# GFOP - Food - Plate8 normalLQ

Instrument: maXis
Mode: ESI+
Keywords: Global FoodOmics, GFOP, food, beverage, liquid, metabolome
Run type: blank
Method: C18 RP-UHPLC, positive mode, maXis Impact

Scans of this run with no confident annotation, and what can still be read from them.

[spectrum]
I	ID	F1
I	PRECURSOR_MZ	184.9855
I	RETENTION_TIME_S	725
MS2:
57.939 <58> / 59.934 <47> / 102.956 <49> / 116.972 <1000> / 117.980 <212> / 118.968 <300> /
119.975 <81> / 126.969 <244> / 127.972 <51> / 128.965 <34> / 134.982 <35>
Reads as inorganic or metal-containing ion. (p = 0.80)

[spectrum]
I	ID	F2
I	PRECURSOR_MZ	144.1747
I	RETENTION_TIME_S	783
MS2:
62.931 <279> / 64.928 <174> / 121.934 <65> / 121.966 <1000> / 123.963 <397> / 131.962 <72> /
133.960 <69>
Ion formula probably C9H22N+. Some main peaks are unassigned, so the spectrum may be mixed.

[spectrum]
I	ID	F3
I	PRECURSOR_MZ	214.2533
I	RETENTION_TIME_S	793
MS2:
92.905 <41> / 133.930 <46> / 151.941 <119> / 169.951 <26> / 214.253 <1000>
Composition C14H32N+; not identified further.

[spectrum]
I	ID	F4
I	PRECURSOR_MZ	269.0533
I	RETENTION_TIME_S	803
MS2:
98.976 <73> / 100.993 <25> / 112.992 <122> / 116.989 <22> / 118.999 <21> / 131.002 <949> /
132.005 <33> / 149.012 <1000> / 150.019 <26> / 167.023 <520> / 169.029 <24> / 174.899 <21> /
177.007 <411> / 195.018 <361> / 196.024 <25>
Reads as metal adduct ion. (p = 0.70)

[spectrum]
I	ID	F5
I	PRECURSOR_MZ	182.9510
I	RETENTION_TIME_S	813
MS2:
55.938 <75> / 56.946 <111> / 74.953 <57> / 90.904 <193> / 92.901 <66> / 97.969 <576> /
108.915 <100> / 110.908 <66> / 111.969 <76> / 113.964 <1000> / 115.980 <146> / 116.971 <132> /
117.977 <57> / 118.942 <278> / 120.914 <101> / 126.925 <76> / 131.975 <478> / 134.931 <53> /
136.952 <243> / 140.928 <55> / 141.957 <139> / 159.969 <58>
Reads as inorganic or metal-containing ion. (p = 0.80)
